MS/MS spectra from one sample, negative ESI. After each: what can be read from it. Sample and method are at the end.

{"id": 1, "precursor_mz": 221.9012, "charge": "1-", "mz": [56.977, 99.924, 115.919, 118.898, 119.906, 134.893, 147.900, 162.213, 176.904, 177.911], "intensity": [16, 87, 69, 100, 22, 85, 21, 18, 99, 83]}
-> Reads as inorganic or metal-containing ion. Retention time: 1.0 min. Collision energy 30.

{"id": 2, "precursor_mz": 395.2451, "charge": "1-", "mz": [91.119, 96.958, 148.844, 175.125, 201.923, 234.973, 395.245], "intensity": [1, 20, 1, 1, 2, 1, 100], "assignment": ["", "HO4S-", "", "", "", "", "C19H39O6S- (precursor)"]}
-> Tentative composition C19H39O6S-. Retention time: 1.1 min. Collision energy 30.
Possible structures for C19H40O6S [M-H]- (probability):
- 1,3-bis(2-ethylhexoxy)propan-2-yl hydrogen sulfate, CCCCC(CC)COCC(COCC(CC)CCCC)OS(=O)(=O)O (10%)
- CCCCC(CC)COCC(O)C(CC(CC)CCCC)OS(=O)(=O)O (4%)
- something else (86%)

{"id": 3, "precursor_mz": 381.2296, "charge": "1-", "mz": [52.296, 56.500, 60.233, 63.115, 65.387, 96.958, 119.468, 167.536, 202.463, 381.229], "intensity": [2, 1, 2, 2, 2, 18, 2, 2, 2, 100], "assignment": ["", "", "", "", "", "HO4S-", "", "", "", "C18H37O6S- (precursor)"]}
-> C18H37O6S-; most likely C16H34O4S as [M+CH3COO]-. No structure assigned. This ion alone may not settle the call. Retention time: 1.2 min. Collision energy 30.

{"id": 4, "precursor_mz": 439.2711, "charge": "1-", "mz": [80.074, 86.021, 94.019, 96.958, 293.036, 396.987, 439.271], "intensity": [2, 2, 2, 17, 2, 2, 100], "assignment": ["", "", "", "HO4S-", "", "", "C21H43O7S- (precursor)"]}
-> Tentative composition C21H43O7S-. Retention time: 1.2 min. Collision energy 30.
Possible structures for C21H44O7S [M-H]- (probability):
- 2-[2-(2-pentadecoxyethoxy)ethoxy]ethyl hydrogen sulfate, CCCCCCCCCCCCCCCOCCOCCOCCOS(=O)(=O)O (38%)
- something else (62%)

{"id": 5, "precursor_mz": 209.0779, "charge": "1-", "mz": [76.943, 141.090, 147.125, 155.067, 181.083, 183.099, 209.078], "intensity": [1, 8, 1, 1, 13, 2, 100], "assignment": ["", "C8H13O2- (loss of CHNaO2)", "", "C6H12NaO3- (loss of C3H2O)", "C8H14NaO3- (loss of CO)", "", "C9H14NaO4- (precursor)"]}
-> [M+Na-2H]- of C9H16O4, probably Azelaic acid, O=C(O)CCCCCCCC(=O)O. Likely class: Fatty Acyls. This ion alone may not settle the call. Retention time: 1.5 min. Collision energy 30.

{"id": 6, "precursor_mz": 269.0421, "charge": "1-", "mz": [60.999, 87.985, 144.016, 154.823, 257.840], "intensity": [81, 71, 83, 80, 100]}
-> Reads as inorganic or metal-containing ion. Retention time: 1.9 min. Collision energy 30.

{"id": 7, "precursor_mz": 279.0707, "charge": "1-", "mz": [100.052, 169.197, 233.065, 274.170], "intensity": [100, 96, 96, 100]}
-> Tentative composition C10H15O9-. This scan alone may not settle the call. Much of the strong signal is not assigned to this ion. Retention time: 2.1 min. Collision energy 30.

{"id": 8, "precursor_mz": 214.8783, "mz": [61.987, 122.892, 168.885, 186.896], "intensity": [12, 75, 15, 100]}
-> Reads as inorganic or metal-containing ion. Retention time: 2.2 min. Collision energy 30.

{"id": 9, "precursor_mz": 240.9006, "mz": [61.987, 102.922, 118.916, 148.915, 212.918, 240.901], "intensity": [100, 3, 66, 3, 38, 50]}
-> Reads as inorganic or metal-containing ion. Retention time: 2.2 min. Collision energy 30.

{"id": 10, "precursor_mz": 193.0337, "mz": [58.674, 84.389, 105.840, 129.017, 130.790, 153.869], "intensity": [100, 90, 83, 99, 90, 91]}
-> The ion is C6H9O7-. This scan alone may not settle the call. Much of the strong signal is not assigned to this ion. Retention time: 2.2 min. Collision energy 30.

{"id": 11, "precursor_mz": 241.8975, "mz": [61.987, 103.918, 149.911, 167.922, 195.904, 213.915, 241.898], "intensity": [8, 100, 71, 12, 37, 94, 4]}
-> Reads as inorganic or metal-containing ion. Retention time: 2.2 min. Collision energy 30.

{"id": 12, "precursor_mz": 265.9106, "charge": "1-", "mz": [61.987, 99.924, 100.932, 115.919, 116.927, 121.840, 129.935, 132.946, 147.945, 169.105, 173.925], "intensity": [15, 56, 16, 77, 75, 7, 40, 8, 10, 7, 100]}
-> Reads as inorganic or metal-containing ion. Retention time: 2.3 min. Collision energy 30.

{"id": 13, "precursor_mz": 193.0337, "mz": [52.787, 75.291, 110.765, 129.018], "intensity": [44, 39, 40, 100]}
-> The ion is C6H9O7-. This scan alone may not settle the call. Much of the strong signal is not assigned to this ion. Retention time: 2.3 min. Collision energy 30.

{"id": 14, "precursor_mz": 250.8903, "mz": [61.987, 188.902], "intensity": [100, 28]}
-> Reads as inorganic or metal-containing ion. Retention time: 2.3 min. Collision energy 30.

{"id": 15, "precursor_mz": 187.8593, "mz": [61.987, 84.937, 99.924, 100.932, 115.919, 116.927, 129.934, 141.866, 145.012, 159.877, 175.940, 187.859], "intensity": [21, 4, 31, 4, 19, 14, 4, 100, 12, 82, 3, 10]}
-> Reads as inorganic or metal-containing ion. The spectrum may be mixed. Retention time: 2.4 min. Collision energy 30.

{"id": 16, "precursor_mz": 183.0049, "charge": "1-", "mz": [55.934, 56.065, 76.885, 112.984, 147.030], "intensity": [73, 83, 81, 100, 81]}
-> Reads as inorganic or metal-containing ion. Retention time: 2.4 min. Collision energy 30.

{"id": 17, "precursor_mz": 333.0812, "charge": "1-", "mz": [51.049, 71.012, 85.028, 95.012, 113.023, 163.058, 198.849, 213.247, 304.198], "intensity": [14, 24, 22, 19, 100, 17, 63, 17, 13], "assignment": ["", "C3H3O2-", "C4H5O2-", "C5H3O2-", "C5H5O3-", "", "", "", ""]}
-> Tentative composition C13H17O10-. Retention time: 2.5 min. Collision energy 30.

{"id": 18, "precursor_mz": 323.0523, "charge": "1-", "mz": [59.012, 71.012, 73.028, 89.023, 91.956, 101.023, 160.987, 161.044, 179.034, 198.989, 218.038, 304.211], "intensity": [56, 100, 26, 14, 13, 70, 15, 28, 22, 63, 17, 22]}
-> Unknown. Retention time: 2.9 min. Collision energy 30.

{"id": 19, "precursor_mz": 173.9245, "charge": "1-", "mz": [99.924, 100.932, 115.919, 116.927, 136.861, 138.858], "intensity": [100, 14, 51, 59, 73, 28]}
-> Reads as metal adduct ion. Retention time: 3.0 min. Collision energy 30.

{"id": 20, "precursor_mz": 333.0812, "charge": "1-", "mz": [59.012, 71.012, 89.023, 113.022, 184.221, 198.841, 286.204, 288.990, 304.207], "intensity": [15, 100, 19, 48, 15, 69, 14, 17, 20], "assignment": ["", "C3H3O2-", "C3H5O3-", "C5H5O3-", "", "", "", "", ""]}
-> The ion is C13H17O10-. This scan alone may not settle the call. Retention time: 3.4 min. Collision energy 30.

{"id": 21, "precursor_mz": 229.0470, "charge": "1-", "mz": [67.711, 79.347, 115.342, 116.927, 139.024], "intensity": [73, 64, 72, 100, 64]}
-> The ion is C7H14ClO6-. This ion alone may not settle the call. Much of the strong signal is not assigned to this ion. Retention time: 3.5 min. Collision energy 30.

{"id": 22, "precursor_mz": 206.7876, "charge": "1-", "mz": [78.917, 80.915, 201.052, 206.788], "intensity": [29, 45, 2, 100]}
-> Reads as inorganic or metal-containing ion. Retention time: 4.5 min. Collision energy 30.

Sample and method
Species: Homo sapiens
Acquired on: Thermo Q Exactive Plus Orbitrap
Material: jejunum lumen supernatant
Time: time point 1
Method: HILIC, negative mode
Sample metadata: factor: Time point 1
Study: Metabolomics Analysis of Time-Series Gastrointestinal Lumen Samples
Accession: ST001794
